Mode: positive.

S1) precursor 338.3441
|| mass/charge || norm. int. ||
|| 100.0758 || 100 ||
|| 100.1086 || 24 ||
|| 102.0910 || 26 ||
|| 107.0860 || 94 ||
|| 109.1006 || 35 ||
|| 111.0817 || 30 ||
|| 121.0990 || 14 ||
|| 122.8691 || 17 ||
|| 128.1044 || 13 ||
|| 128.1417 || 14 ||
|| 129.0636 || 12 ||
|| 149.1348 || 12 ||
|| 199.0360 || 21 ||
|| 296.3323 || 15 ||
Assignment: Neutral losses: C2H2O to 296.3323. tR 2008 s.

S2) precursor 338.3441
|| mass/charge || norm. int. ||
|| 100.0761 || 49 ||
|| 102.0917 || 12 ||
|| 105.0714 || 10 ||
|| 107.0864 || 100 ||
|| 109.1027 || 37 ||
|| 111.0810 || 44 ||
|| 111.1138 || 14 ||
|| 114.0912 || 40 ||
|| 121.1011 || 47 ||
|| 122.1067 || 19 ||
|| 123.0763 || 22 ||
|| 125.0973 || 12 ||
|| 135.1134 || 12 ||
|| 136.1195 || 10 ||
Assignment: Ion formula probably C22H44NO+. tR 2022 s.
Peak assignments: m/z 100.0761 C5H10NO+; m/z 102.0917 C5H12NO+; m/z 107.0864 C8H11+; m/z 111.0810 C7H11O+; m/z 114.0912 C6H12NO+; m/z 121.1011 C9H13+; m/z 125.0973 C8H13O+

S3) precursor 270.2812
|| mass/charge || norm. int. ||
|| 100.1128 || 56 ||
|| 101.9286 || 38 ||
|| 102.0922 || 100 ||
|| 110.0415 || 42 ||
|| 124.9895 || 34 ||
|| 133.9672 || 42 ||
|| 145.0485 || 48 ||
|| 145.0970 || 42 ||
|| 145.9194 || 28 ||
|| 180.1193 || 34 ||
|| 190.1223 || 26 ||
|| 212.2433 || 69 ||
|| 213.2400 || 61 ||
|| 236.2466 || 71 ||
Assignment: Not annotated. tR 2014 s.

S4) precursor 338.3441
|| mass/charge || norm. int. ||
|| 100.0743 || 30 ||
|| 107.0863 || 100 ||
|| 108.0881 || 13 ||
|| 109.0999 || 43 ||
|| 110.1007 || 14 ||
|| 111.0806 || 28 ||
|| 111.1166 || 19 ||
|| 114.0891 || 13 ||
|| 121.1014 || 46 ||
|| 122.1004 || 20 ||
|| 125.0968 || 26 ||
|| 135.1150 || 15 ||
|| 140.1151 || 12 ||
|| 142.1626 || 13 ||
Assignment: Not annotated. tR 2014 s.

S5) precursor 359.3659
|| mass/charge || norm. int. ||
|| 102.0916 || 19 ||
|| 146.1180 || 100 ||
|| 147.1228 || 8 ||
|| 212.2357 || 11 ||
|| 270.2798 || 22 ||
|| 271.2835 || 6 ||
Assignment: Candidate ion formulas, none certain: C21H47N2O2+ 0.14. tR 2016 s.

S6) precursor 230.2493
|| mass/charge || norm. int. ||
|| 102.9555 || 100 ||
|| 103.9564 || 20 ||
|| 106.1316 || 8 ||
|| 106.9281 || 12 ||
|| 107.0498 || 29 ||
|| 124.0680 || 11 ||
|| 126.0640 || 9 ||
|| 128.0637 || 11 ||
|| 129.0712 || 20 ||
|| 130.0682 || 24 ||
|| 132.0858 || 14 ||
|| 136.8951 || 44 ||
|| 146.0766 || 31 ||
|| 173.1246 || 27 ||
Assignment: Unassigned. tR 2024 s.

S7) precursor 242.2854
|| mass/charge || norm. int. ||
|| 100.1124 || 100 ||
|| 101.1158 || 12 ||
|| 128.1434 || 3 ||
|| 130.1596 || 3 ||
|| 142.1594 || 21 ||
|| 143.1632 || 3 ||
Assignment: [M]+ of C16H36N; best candidate, uncertain: Tetrabutylammonium, CCCC[N+](CCCC)(CCCC)CCCC. Likely class: Organonitrogen compounds. tR 2010 s.
Peak assignments: m/z 100.1124 C6H14N+; m/z 142.1594 C9H20N+
Structure candidates for C16H36N [M]+, most likely first: 0.59 Tetrabutylammonium, CCCC[N+](CCCC)(CCCC)CCCC; 0.41 something else

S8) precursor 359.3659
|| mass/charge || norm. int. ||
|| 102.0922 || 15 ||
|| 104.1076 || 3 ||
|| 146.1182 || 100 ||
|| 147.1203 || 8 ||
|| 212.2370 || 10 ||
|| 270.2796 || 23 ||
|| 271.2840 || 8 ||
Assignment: Candidate ion formulas, none certain: C21H47N2O2+ 0.17. tR 2002 s.

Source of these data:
Mass spectrometer: 6530 QTOF/MS
Run type: blank
Dataset: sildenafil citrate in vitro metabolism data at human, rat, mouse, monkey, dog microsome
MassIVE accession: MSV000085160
